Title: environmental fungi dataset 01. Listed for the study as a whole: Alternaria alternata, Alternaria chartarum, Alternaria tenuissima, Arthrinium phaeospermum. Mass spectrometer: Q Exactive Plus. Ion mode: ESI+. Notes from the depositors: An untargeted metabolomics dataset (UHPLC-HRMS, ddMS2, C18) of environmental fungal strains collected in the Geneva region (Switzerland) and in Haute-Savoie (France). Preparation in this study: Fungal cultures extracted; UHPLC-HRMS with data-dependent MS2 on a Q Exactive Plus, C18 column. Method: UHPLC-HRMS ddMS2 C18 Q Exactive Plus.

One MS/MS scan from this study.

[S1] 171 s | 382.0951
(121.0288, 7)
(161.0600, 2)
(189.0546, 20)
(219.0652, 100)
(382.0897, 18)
Formula: undetermined. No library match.
